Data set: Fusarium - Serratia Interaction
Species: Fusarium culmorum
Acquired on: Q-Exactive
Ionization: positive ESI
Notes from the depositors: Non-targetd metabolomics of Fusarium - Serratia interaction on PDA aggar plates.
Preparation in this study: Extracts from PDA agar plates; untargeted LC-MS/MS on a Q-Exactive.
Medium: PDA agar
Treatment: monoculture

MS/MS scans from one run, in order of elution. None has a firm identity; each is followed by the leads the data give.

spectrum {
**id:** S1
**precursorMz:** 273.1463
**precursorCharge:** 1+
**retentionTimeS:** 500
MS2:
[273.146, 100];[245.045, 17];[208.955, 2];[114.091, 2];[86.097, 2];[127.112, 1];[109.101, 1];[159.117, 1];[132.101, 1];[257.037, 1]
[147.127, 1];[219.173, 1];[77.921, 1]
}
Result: By mass alone: 159.117 C12H15+, 114.091 C6H12NO+, 109.101 C8H13+, 86.097 C5H12N+.

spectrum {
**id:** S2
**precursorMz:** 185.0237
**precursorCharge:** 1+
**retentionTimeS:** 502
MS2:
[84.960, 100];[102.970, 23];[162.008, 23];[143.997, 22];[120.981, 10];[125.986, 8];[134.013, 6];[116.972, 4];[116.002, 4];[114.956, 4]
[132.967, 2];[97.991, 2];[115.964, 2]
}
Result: Reads as calcium adduct ion (CaC5H9N2O3+). Confidence 0.93.

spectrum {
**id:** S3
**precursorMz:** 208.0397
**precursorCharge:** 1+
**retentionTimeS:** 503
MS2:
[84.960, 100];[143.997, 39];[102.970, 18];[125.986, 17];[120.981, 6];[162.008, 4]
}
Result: Reads as calcium adduct ion (CaC7H10N3O2+). Confidence 0.80.

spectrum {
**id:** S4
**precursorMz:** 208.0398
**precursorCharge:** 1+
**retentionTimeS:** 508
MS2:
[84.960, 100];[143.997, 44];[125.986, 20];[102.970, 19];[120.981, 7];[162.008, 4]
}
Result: Reads as calcium adduct ion (CaC7H10N3O2+). Confidence 0.80.

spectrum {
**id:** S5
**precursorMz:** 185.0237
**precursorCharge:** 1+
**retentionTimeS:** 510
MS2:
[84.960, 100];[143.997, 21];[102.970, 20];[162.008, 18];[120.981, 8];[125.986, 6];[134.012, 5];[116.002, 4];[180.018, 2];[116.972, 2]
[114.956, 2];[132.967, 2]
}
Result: Reads as calcium adduct ion (CaC5H9N2O3+). Confidence 0.93.

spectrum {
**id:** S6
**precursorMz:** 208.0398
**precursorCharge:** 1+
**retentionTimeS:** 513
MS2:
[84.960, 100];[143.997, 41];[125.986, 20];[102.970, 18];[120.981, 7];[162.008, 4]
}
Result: Reads as calcium adduct ion (CaC7H10N3O2+). Confidence 0.80.

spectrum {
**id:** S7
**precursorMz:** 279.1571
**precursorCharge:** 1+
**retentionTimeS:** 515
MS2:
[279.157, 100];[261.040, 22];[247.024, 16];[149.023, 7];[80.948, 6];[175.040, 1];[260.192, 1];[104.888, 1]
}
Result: Ion formula probably C14H24NaO4+. Another ion of the same compound would help confirm this.

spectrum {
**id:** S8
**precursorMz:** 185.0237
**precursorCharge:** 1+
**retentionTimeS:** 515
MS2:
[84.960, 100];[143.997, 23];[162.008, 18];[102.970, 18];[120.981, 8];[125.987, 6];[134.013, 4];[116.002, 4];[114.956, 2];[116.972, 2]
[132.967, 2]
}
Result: Reads as calcium adduct ion (CaC5H9N2O3+). Confidence 0.93.

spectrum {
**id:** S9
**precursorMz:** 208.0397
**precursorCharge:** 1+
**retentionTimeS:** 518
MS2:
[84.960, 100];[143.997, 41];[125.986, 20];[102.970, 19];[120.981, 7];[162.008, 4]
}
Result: Reads as calcium adduct ion (CaC7H10N3O2+). Confidence 0.80.

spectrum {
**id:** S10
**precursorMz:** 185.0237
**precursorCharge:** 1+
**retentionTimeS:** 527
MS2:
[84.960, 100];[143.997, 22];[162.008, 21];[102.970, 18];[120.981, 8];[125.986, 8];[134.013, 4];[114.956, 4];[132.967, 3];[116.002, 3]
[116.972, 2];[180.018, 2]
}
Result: Reads as calcium adduct ion (CaC5H9N2O3+). Confidence 0.93.

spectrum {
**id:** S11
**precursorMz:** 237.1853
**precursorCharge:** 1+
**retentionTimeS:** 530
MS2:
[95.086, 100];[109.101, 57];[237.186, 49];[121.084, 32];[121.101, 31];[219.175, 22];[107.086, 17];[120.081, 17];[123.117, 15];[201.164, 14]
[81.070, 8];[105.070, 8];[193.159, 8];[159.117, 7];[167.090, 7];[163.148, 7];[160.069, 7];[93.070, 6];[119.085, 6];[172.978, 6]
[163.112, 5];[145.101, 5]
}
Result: Precursor loses H2O to 219.175, 2 H2O to 201.164. By mass alone: 163.148 C12H19+, 123.117 C9H15+, 121.101 C9H13+, 109.101 C8H13+, 107.086 C8H11+, 105.070 C8H9+, 95.086 C7H11+, 81.070 C6H9+.

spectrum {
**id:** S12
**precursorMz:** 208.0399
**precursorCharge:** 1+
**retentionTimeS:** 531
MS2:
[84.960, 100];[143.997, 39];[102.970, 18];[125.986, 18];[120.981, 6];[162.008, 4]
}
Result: Reads as calcium adduct ion (CaC7H10N3O2+). Confidence 0.80.

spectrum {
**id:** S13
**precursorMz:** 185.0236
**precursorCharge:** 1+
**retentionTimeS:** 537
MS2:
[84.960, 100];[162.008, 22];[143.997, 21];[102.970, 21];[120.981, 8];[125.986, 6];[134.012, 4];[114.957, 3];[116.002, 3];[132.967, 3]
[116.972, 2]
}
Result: Reads as calcium adduct ion (CaC5H9N2O3+). Confidence 0.93.

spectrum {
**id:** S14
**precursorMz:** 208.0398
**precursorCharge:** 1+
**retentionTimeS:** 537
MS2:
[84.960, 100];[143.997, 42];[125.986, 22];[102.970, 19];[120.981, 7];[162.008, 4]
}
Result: Reads as calcium adduct ion (CaC7H10N3O2+). Confidence 0.80.

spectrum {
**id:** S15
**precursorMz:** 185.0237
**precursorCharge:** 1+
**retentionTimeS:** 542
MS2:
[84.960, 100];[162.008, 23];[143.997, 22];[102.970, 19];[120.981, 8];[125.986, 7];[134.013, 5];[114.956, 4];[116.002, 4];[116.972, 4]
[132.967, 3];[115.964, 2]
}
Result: Reads as calcium adduct ion (CaC5H9N2O3+). Confidence 0.93.

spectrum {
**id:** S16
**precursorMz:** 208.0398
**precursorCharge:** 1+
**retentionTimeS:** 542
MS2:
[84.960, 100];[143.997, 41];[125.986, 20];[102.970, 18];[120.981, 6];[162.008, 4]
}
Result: Reads as calcium adduct ion (CaC7H10N3O2+). Confidence 0.80.

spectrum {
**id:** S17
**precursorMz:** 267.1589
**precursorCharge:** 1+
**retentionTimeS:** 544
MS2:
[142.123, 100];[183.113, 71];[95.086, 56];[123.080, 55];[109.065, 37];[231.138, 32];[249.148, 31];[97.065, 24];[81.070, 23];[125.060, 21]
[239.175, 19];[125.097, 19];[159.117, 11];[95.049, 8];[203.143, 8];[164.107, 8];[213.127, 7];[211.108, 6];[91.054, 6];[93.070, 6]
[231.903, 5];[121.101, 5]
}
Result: Precursor loses H2O to 249.148, 2 H2O to 231.138. By mass alone: 159.117 C12H15+, 142.123 C8H16NO+, 125.097 C8H13O+, 125.060 C7H9O2+, 109.065 C7H9O+, 95.086 C7H11+, 91.054 C7H7+, 81.070 C6H9+.

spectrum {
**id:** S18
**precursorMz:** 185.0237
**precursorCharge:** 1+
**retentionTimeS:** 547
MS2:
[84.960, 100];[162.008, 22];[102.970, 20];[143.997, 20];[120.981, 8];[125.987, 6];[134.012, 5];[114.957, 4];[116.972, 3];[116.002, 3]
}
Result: Reads as calcium adduct ion (CaC5H9N2O3+). Confidence 0.93.

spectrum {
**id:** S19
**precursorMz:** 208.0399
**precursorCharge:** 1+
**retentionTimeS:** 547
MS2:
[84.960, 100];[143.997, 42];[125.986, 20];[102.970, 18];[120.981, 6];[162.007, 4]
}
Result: Reads as calcium adduct ion (CaC7H10N3O2+). Confidence 0.80.

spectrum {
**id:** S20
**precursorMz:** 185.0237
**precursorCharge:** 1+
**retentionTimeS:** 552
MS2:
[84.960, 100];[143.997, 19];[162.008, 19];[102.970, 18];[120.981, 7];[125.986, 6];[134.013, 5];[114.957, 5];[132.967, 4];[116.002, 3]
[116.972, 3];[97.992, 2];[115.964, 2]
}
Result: Reads as calcium adduct ion (CaC5H9N2O3+). Confidence 0.93.

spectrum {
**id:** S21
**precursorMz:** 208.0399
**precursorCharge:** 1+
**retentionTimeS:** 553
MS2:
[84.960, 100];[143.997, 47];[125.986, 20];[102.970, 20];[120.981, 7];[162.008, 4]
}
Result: Reads as calcium adduct ion (CaC7H10N3O2+). Confidence 0.80.

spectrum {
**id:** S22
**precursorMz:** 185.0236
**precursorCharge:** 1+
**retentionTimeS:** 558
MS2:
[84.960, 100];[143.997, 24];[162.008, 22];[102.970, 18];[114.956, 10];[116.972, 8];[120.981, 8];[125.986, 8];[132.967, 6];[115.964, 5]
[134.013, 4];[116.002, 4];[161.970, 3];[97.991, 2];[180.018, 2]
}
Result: Reads as calcium adduct ion (CaC5H9N2O3+). Confidence 0.93.
